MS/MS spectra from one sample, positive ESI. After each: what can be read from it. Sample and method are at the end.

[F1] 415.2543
ions = [(87.0435, 45, "C4H7O2+"), (89.0592, 999, "C4H9O2+"), (107.0697, 68, "C4H11O3+"), (130.0858, 35), (133.0854, 678), (177.1116, 96, "C8H17O4+"), (333.1835, 21), (351.1935, 23), (351.2307, 23), (355.1893, 20), (369.2050, 25), (371.1814, 22), (379.1884, 23), (397.1973, 50)]
Interpretation: Tentatively Nonaethylene glycol, OCCOCCOCCOCCOCCOCCOCCOCCOCCO (C18H38O10, [M+H]+). Likely class: Organooxygen compounds. RT 7.4 min.
Structure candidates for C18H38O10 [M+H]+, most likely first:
  57% Nonaethylene glycol, OCCOCCOCCOCCOCCOCCOCCOCCOCCO
  43% not listed

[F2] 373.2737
ions = [(187.1120, 65), (245.1519, 78, "C16H21O2+"), (255.1747, 61), (273.1844, 81, "C18H25O2+"), (295.1681, 65), (299.9023, 62), (309.1820, 89), (313.1795, 63), (327.1951, 123), (329.2071, 267), (341.1388, 78), (355.1527, 76), (355.1890, 225), (355.2620, 999, "C24H35O2+ (loss of H2O)")]
Interpretation: C24H37O3+; most likely C24H36O3 as [M+H]+. No structure assigned. RT 7.7 min.

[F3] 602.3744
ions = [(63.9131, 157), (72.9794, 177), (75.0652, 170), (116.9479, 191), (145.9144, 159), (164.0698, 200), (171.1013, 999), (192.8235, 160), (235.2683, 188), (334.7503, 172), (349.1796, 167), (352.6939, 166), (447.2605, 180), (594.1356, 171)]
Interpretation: Composition C27H56NO13+; not identified further. This scan alone may not settle the call. RT 5.9 min.

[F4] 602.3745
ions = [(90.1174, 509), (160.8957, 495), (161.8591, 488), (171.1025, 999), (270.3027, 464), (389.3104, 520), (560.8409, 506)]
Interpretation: Composition C27H56NO13+; not identified further. This scan alone may not settle the call. RT 5.6 min.

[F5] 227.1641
ions = [(199.1108, 13), (209.1528, 999, "C13H21O2+ (loss of H2O)"), (227.1634, 31, "precursor")]
Interpretation: C13H23O3+; most likely C13H22O3 as [M+H]+. No structure assigned. RT 6.3 min.

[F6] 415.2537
ions = [(87.0430, 53, "C4H7O2+"), (89.0592, 999, "C4H9O2+"), (107.0692, 73, "C4H11O3+"), (111.0043, 25), (133.0854, 907), (177.1115, 159, "C8H17O4+"), (182.9624, 26), (224.0592, 25), (290.8581, 25), (315.1524, 25), (342.9640, 31), (369.1672, 41), (397.1203, 25), (397.2453, 25)]
Interpretation: Tentatively Nonaethylene glycol, OCCOCCOCCOCCOCCOCCOCCOCCOCCO (C18H38O10, [M+H]+). Likely class: Organooxygen compounds. RT 5.0 min.
Structure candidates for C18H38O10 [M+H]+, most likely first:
  58% Nonaethylene glycol, OCCOCCOCCOCCOCCOCCOCCOCCOCCO
  42% not listed

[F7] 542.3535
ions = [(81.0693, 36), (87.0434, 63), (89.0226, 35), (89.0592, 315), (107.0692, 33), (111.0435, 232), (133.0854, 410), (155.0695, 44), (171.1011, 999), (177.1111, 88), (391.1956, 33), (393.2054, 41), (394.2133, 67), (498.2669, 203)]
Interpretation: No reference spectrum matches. Candidate ion formulas, none certain: C25H52NO11+ 0.71. If right, neutral C25H48O11, [M+NH4]+. Assuming C25H52NO11+: peaks explained: 177.1111 C8H17O4+, 171.1011 C9H15O3+, 155.0695 C8H11O3+, 111.0435 C6H7O2+, 89.0592 C4H9O2+, 87.0434 C4H7O2+. RT 5.1 min.

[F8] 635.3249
ions = [(87.0436, 42, "C4H7O2+"), (89.0591, 211, "C4H9O2+"), (107.0700, 20), (133.0852, 193), (135.0794, 21), (177.1121, 42, "C8H17O4+"), (280.9315, 15), (305.1547, 32, "C12H26NaO7+"), (349.1826, 37, "C14H30NaO8+"), (437.2308, 21), (481.2602, 635, "C20H42NaO11+"), (579.2533, 26), (593.7477, 16), (635.3228, 999, "precursor")]
Interpretation: Ion formula probably C28H52NaO14+. Another ion of the same compound would help confirm this. RT 6.1 min.

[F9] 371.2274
ions = [(87.0435, 43, "C4H7O2+"), (89.0592, 999, "C4H9O2+"), (107.0698, 91, "C4H11O3+"), (130.0856, 22), (131.0697, 23), (133.0853, 881), (177.1114, 156, "C8H17O4+"), (283.1695, 24), (311.1619, 26), (325.1404, 32), (325.1771, 47), (327.1959, 25), (353.1355, 25), (353.1716, 44)]
Interpretation: Tentatively Octaethylene glycol, OCCOCCOCCOCCOCCOCCOCCOCCO (C16H34O9, [M+H]+). Likely class: Organooxygen compounds. RT 6.0 min.
Structure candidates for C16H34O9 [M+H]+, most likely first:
  56% Octaethylene glycol, OCCOCCOCCOCCOCCOCCOCCOCCO
  44% not listed

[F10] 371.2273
ions = [(87.0436, 36), (89.0592, 999, "C4H9O2+"), (107.0698, 72, "C4H11O3+"), (130.0856, 23), (131.0707, 15), (133.0855, 809), (151.0957, 22), (177.1118, 144, "C8H17O4+"), (311.1284, 14), (325.1443, 26), (325.1736, 21), (327.1989, 15), (353.1397, 22), (353.1760, 28)]
Interpretation: Tentatively Octaethylene glycol, OCCOCCOCCOCCOCCOCCOCCOCCO (C16H34O9, [M+H]+). Likely class: Organooxygen compounds. RT 5.2 min.
Structure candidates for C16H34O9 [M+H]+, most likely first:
  57% Octaethylene glycol, OCCOCCOCCOCCOCCOCCOCCOCCO
  43% not listed

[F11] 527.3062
ions = [(89.0592, 540, "C4H9O2+"), (99.0433, 129, "C5H7O2+"), (113.0592, 250, "C6H9O2+"), (123.0798, 141, "C8H11O+"), (133.0852, 308), (153.0548, 150, "C8H9O3+"), (155.0694, 191, "C8H11O3+"), (157.0855, 999, "C8H13O3+"), (199.0946, 155), (213.7946, 122), (227.1262, 124, "C12H19O4+"), (261.1314, 190, "C12H21O6+"), (349.1804, 165), (509.2036, 282)]
Interpretation: Ion formula probably C24H47O12+. This scan alone may not settle the call. RT 5.1 min.
Structure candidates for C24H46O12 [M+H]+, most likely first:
  14% C#COCCOCCOCCOCCOCCOCCOCCOCCOCCOCCOCCO
  11% C=C(C)C(=O)OCCOCCOCCOCCOCCOCCOCCOCCOCCOCCO
  7% O=C(CCCCCCC(=O)OCCOCCOCCOCCO)OCCOCCOCCOCCO
  68% not listed

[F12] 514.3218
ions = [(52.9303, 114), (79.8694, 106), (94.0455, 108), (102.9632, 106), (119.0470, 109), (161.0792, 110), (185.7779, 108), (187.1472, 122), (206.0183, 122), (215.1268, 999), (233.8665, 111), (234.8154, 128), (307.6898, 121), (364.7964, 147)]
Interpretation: Ion formula probably C23H48NO11+. This scan alone may not settle the call. RT 5.8 min.

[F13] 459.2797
ions = [(76.0278, 16), (87.0437, 69, "C4H7O2+"), (89.0592, 999, "C4H9O2+"), (107.0699, 88, "C4H11O3+"), (130.0860, 18), (131.0704, 42, "C6H11O3+"), (133.0855, 776), (177.1118, 121, "C8H17O4+"), (214.0676, 22), (305.1575, 90), (413.1588, 27), (415.1738, 17), (415.2252, 36), (441.1947, 61)]
Interpretation: [M+H]+ of C20H42O11, probably decaethylene glycol, OCCOCCOCCOCCOCCOCCOCCOCCOCCOCCO. RT 5.2 min.
Structure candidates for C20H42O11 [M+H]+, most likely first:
  70% decaethylene glycol, OCCOCCOCCOCCOCCOCCOCCOCCOCCOCCO
  30% not listed

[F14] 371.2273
ions = [(87.0436, 36), (89.0592, 999, "C4H9O2+"), (107.0697, 74, "C4H11O3+"), (130.0860, 26), (133.0854, 857), (151.0952, 16), (177.1115, 151, "C8H17O4+"), (283.1716, 14), (297.1496, 16), (325.1432, 24), (325.1793, 29), (335.1671, 31), (353.1425, 26), (353.1760, 29)]
Interpretation: Tentatively Octaethylene glycol, OCCOCCOCCOCCOCCOCCOCCOCCO (C16H34O9, [M+H]+). RT 5.0 min.
Structure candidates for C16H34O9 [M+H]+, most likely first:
  57% Octaethylene glycol, OCCOCCOCCOCCOCCOCCOCCOCCO
  43% not listed

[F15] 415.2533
ions = [(87.0435, 57, "C4H7O2+"), (89.0591, 999, "C4H9O2+"), (107.0696, 71, "C4H11O3+"), (130.0854, 23), (131.0698, 24), (133.0853, 816), (151.0958, 18), (177.1114, 124, "C8H17O4+"), (323.1632, 18), (351.1648, 17), (351.1896, 18), (369.1679, 25), (397.1592, 23), (397.2025, 25)]
Interpretation: Tentatively Nonaethylene glycol, OCCOCCOCCOCCOCCOCCOCCOCCOCCO (C18H38O10, [M+H]+). Likely class: Organooxygen compounds. RT 5.9 min.
Structure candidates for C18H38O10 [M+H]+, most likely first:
  59% Nonaethylene glycol, OCCOCCOCCOCCOCCOCCOCCOCCOCCO
  41% not listed

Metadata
Source given for the study: environmental samples
Instrument: LTQ Orbitrap Elite
Sample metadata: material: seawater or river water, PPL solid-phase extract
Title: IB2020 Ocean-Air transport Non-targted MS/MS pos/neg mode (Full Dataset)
